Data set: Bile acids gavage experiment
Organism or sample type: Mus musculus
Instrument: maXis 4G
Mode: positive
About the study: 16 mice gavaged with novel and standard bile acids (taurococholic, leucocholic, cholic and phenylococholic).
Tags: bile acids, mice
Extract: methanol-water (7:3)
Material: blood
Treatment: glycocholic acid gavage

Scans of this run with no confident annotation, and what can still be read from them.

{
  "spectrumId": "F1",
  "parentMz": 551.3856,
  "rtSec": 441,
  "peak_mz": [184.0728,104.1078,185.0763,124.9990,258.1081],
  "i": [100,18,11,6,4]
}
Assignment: Probably LPC 20:1, C28H56NO7P, as [M+H]+. The selected precursor is its M+1 isotope peak.

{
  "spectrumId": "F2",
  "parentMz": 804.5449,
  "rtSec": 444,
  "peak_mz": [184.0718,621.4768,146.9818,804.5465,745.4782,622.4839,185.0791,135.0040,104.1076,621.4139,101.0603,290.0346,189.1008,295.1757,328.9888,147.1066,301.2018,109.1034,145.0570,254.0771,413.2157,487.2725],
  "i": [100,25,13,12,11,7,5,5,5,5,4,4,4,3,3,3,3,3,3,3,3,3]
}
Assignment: Composition C46H79NO8P+; not identified further.

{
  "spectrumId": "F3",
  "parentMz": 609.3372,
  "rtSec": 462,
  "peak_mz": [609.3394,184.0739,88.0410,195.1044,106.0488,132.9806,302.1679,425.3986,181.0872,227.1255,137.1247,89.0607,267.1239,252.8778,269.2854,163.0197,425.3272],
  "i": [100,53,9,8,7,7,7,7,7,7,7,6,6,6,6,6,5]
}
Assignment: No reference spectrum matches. No formula scored well. By mass alone: 106.0488 C3H8NO3+, 89.0607 C4H9O2+.

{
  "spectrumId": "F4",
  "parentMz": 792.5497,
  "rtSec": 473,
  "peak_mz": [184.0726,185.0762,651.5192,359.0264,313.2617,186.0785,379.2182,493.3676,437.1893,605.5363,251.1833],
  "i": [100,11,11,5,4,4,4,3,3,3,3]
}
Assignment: Tentative composition C45H79NO8P+.

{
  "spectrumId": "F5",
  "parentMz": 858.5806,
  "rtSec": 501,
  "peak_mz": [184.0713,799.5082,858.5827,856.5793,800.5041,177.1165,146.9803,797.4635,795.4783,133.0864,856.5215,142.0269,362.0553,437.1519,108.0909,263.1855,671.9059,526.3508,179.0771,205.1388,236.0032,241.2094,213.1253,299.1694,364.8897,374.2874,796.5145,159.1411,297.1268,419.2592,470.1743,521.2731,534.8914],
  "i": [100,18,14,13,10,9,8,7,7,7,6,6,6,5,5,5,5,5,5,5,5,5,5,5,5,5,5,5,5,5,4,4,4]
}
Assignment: Tentative composition C46H85NO11P+.

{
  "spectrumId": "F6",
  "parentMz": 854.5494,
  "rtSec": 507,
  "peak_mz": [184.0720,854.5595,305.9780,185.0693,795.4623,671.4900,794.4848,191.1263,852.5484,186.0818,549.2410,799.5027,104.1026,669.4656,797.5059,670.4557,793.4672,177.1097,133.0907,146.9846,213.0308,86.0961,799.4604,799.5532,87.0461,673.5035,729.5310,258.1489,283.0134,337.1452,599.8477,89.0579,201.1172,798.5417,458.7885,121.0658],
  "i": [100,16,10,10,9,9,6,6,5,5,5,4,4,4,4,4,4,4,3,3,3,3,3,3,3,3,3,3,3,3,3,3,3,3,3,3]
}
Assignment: Tentative composition C46H81NO11P+. Likely class: Glycerophospholipids.

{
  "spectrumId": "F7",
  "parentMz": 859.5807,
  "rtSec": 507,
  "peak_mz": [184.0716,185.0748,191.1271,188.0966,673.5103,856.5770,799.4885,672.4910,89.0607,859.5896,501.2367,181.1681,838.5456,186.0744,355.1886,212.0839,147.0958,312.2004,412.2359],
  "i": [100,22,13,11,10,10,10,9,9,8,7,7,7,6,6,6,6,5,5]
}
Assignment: Tentative composition C46H85NO11P+. The selected precursor is its M+1 isotope peak.

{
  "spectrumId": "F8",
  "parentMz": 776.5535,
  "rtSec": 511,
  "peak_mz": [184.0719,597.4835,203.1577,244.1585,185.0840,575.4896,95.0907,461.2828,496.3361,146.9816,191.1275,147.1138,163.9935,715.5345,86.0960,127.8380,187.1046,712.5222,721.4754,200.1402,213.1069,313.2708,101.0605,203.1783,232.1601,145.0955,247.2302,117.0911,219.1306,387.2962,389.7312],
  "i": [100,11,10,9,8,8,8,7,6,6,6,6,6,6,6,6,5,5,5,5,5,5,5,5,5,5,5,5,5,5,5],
  "label": ["","","","","","","","C27H42O4P+","","","C9H19O4+","","","","C5H12N+","","","","","","","","C5H9O2+","C15H23+","","","","C6H13O2+","","",""]
}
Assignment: Tentative composition C45H79NO7P+. Likely class: Glycerophospholipids.

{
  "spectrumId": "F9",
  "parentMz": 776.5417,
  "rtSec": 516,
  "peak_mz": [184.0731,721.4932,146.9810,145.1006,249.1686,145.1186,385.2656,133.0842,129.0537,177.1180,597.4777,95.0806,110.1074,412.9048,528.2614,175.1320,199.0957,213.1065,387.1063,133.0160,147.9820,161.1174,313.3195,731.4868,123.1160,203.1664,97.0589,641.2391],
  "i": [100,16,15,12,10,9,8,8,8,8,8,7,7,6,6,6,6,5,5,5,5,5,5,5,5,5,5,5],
  "label": ["","","C3HNO6+•","C11H13+","C12H25O5+","","","","C6H9O3+","","","","","","","C9H19O3+","C10H15O4+","","","","","C8H17O3+","","C39H72O10P+ loss of C2H7N","C9H15+","","",""]
}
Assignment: Tentative composition C41H79NO10P+. Likely class: Glycerophospholipids.

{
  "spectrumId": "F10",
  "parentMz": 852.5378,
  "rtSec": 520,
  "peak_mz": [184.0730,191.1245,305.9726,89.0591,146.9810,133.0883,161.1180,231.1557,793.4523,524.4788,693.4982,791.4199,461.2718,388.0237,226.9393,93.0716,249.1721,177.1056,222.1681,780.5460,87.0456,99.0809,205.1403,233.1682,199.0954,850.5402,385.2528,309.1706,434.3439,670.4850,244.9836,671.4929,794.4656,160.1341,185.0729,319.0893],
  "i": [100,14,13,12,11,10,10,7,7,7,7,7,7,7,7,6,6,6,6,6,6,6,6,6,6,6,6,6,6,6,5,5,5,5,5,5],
  "label": ["","","","","C3HNO6+•","","C8H17O3+","","","","","","","","","","","","","","","C6H11O+","","","C10H15O4+","","","C17H25O5+","C30H44NO+","","C8H6O7P+","","C42H69NO11P+ loss of C4H10","C8H18NO2+","",""]
}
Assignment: Tentative composition C46H79NO11P+. A better scan would help confirm this.
Ranked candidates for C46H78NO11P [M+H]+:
  CCCCCC=CCC(O)C=CC=CC=CC(O)CCCC(=O)OC(COC(=O)CCCCCCCCc1oc(CCC)c(C)c1C)COP(=O)([O-])OCC[N+](C)(C)C (6%)
  CCCCCC(O)C=CC=CCC=CC=CC(O)CCCC(=O)OC(COC(=O)CCCCCCCCc1oc(CCC)c(C)c1C)COP(=O)([O-])OCC[N+](C)(C)C (5%)
  CCC=CCC=CCC=CCC=CCC(O)C(O)CCCC(=O)OC(COC(=O)CCCCCCCCc1oc(CCC)c(C)c1C)COP(=O)([O-])OCC[N+](C)(C)C (3%)
  something else (86%)

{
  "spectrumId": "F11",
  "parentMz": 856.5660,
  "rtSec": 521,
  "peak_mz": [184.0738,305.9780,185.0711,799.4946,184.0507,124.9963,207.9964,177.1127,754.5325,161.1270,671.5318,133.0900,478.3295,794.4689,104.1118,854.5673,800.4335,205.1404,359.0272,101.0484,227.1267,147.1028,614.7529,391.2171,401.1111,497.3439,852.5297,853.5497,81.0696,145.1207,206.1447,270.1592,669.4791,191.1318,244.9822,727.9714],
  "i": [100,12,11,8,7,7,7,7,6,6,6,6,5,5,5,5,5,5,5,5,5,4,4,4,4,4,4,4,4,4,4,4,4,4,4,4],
  "label": ["","","","","","","","","C45H72NO8+ loss of CH11O3P","","","","C24H49NO6P+","","","","","","","","C12H19O4+","C7H15O3+","","","","","","","C6H9+","","","","","","",""]
}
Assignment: Likely formula C46H82NO11P ([M+H]+, ion C46H83NO11P+).

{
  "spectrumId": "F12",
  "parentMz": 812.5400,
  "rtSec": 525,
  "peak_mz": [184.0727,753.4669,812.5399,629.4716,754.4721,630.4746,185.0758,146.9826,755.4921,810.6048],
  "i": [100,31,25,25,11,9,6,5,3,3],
  "label": ["","C39H71NaO10P+ loss of C3H9N","precursor","","","","","C2H5NaO4P+","",""]
}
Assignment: Tentative composition C42H80NNaO10P+. Likely class: Glycerophospholipids.

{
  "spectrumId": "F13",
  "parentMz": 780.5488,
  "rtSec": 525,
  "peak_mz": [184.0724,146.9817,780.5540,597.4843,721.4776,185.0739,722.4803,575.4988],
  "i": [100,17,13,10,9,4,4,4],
  "label": ["","C2H5NaO4P+","precursor","","C39H71NaO8P+ loss of C3H9N","","",""]
}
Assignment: Tentative composition C42H80NNaO8P+. Likely class: Glycerophospholipids.

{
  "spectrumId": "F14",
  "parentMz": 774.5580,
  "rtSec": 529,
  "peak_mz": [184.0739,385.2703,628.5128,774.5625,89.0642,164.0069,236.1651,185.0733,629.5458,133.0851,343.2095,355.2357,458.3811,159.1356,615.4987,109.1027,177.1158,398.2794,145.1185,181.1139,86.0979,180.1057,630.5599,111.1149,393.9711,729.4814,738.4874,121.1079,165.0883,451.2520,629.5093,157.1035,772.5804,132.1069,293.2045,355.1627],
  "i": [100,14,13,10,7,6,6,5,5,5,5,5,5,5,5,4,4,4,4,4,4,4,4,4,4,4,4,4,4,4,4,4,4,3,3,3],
  "label": ["","C18H42O6P+","","precursor","","","C14H22NO2+","","","","C18H31O6+","","","","C39H67O5+ loss of C3H14NO4P","","","","","","","","C37H77NO4P+ loss of C5H4O5","","","","","","","","","","","","",""]
}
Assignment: Likely formula C42H80NO9P ([M+H]+, ion C42H81NO9P+). Likely class: Glycerophospholipids.

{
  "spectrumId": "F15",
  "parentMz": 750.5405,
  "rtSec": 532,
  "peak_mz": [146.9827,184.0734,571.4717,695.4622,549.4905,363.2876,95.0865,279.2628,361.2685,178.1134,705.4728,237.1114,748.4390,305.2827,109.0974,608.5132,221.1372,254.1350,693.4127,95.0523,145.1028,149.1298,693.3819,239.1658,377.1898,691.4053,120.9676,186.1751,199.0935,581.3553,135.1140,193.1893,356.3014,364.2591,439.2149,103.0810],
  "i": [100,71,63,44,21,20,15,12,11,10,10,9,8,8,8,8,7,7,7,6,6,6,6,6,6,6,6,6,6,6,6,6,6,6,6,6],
  "label": ["","","C37H63O4+ loss of C6H14NO3P","","C35H65O4+","C23H39O3+","C7H11+","","","","","C13H17O4+","","C21H37O+","","","","","","","","","","C14H23O3+","","","C2H2O4P+","","","","","","","C18H39NO4P+","",""]
}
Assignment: Tentative composition C43H77NO7P+. Likely class: Glycerophospholipids.

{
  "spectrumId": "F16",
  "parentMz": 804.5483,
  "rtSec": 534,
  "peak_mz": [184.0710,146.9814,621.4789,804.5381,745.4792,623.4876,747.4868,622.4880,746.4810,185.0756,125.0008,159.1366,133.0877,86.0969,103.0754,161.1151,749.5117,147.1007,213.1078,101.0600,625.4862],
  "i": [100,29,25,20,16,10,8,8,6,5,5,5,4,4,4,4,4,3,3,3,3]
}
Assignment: Composition C46H79NO8P+; not identified further.
